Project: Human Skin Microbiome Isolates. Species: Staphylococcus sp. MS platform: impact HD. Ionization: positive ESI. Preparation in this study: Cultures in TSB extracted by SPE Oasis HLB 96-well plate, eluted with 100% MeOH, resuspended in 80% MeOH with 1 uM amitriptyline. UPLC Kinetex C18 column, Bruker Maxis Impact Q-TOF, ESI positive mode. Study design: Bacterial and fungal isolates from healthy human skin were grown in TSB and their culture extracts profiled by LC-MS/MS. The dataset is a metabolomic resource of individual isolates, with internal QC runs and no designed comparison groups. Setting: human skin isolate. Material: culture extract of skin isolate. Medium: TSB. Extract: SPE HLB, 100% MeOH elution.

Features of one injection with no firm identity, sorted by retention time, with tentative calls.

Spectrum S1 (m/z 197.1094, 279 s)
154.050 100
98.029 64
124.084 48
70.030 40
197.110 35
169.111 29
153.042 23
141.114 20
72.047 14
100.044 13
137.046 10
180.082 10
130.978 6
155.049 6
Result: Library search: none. No formula scored well.

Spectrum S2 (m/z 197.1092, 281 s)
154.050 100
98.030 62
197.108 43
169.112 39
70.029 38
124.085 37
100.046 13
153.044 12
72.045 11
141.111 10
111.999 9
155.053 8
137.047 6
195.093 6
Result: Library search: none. No formula scored well.

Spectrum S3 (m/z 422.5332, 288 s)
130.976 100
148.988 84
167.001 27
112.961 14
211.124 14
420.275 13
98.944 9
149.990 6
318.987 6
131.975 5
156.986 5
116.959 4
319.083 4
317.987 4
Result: Likely inorganic or metal-containing ion. Estimated probability 0.80.

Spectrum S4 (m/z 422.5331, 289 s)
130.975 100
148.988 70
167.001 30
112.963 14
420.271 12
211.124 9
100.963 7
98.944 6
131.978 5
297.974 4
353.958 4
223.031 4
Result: Likely inorganic or metal-containing ion. Estimated probability 0.80.

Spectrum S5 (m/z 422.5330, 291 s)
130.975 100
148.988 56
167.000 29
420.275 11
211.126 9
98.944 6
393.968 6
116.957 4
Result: Likely inorganic or metal-containing ion. Estimated probability 0.80.

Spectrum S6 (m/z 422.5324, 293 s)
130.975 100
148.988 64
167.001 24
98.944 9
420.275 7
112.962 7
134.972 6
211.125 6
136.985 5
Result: Likely inorganic or metal-containing ion. Estimated probability 0.80.

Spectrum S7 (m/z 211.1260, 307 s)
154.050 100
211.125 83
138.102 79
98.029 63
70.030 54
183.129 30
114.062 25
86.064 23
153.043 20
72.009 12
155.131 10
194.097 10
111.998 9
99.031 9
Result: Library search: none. No formula scored well.

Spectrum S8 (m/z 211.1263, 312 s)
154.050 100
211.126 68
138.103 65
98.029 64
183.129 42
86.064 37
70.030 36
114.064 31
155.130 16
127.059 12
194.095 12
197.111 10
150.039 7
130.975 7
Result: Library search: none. No formula scored well.

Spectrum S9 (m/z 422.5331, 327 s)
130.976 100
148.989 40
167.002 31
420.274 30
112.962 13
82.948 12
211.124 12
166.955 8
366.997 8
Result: Likely inorganic or metal-containing ion. Estimated probability 0.80.

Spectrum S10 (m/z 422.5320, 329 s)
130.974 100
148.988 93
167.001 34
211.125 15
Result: Likely inorganic or metal-containing ion. Estimated probability 0.80.

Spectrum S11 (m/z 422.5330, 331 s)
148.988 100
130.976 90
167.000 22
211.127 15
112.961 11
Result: Likely inorganic or metal-containing ion. Estimated probability 0.80.

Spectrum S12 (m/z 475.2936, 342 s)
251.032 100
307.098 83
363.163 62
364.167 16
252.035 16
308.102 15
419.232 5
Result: Ion formula probably C26H35N8O+. Another ion of the same compound would help confirm this. Much of the strong signal is not assigned to this ion.

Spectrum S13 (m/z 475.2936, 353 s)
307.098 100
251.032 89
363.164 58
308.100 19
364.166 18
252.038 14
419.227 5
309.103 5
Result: Ion formula probably C26H35N8O+. Another ion of the same compound would help confirm this. Much of the strong signal is not assigned to this ion.

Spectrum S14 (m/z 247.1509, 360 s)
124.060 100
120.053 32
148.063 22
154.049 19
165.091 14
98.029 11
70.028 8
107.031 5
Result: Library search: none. No formula scored well. Small ions: 70.028 C3H4NO+.

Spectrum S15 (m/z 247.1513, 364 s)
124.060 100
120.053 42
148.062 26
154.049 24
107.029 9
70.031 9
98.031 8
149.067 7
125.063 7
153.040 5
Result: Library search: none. No formula scored well.

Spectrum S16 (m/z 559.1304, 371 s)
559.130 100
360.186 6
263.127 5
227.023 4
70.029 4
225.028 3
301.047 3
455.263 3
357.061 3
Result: Ion formula probably C26H25ClN6NaO3S+. A better scan would help confirm this. Estimated probability 0.69.
Ranked candidates for C26H25ClN6O3S [M+Na]+: N#CCCN(C1CCCC1)S(=O)(=O)c1ccc(Nc2ncc3c(n2)-c2ccc(Cl)cc2NC(=O)C3)cc1, p=0.08; [C-]#[N+]CCN(C1CCCC1)S(=O)(=O)c1ccc(Nc2ncc3c(n2)-c2ccc(Cl)cc2NC(=O)C3)cc1, p=0.03; none of these, p=0.89
Assigned peaks: 559.130: C26H25ClN6NaO3S+ precursor; 70.029: C3H4NO+

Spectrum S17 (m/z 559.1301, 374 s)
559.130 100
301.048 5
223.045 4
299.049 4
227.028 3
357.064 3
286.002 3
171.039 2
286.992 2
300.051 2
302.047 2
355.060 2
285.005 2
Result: Ion formula probably C26H25ClN6NaO3S+. A better scan would help confirm this. Estimated probability 0.69.
Ranked candidates for C26H25ClN6O3S [M+Na]+: N#CCCN(C1CCCC1)S(=O)(=O)c1ccc(Nc2ncc3c(n2)-c2ccc(Cl)cc2NC(=O)C3)cc1, p=0.08; [C-]#[N+]CCN(C1CCCC1)S(=O)(=O)c1ccc(Nc2ncc3c(n2)-c2ccc(Cl)cc2NC(=O)C3)cc1, p=0.03; none of these, p=0.89
Assigned peaks: 559.130: C26H25ClN6NaO3S+ precursor; 223.045: C14H9NS+•

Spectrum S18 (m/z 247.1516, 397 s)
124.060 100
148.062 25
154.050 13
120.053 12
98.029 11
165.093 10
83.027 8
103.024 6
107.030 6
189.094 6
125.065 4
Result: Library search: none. No formula scored well.

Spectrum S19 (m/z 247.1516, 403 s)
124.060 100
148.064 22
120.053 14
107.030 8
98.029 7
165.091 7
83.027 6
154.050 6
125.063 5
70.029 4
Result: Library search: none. No formula scored well.

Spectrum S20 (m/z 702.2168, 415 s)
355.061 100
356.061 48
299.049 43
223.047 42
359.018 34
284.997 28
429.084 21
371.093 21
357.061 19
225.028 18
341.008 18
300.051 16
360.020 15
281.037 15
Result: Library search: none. No formula scored well.

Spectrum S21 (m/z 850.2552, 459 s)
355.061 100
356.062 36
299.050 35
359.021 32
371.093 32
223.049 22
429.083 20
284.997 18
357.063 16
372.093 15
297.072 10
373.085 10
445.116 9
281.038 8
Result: Ion formula probably C42H44NO18+. Another ion of the same compound would help confirm this. Estimated probability 0.77.
Assigned peaks: 429.083: C21H17O10+; 284.997: C6H7NO12+•

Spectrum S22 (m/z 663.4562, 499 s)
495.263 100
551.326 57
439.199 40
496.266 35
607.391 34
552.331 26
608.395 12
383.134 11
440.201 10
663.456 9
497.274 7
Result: The ion is C42H64O4P+. A better scan would help confirm this.

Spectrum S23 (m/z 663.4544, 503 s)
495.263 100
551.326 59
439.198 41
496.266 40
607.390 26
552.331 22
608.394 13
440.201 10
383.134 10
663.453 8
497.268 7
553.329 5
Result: The ion is C42H64O4P+. A better scan would help confirm this.

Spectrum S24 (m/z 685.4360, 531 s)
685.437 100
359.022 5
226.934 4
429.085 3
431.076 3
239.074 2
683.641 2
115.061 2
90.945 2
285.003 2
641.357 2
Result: Ion formula probably C42H63NaO4P+. Another ion of the same compound would help confirm this.

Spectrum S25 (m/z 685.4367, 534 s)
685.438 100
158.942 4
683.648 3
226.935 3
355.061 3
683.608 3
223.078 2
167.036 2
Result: The ion is C42H63NaO4P+. Another ion of the same compound would help confirm this.

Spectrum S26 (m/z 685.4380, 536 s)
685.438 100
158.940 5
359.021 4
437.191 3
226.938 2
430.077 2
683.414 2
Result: Ion formula probably C42H63NaO4P+. Another ion of the same compound would help confirm this.

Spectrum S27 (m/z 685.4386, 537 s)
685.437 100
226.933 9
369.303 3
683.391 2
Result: Ion formula probably C42H63NaO4P+. Another ion of the same compound would help confirm this.

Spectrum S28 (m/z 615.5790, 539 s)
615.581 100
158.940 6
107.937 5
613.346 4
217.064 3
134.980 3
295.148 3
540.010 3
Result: Ion formula probably C38H76N2NaO2+. A better scan would help confirm this.

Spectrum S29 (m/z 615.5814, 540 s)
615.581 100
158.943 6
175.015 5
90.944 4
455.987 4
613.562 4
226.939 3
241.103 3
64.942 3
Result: Likely inorganic or metal-containing ion. Estimated probability 0.65.
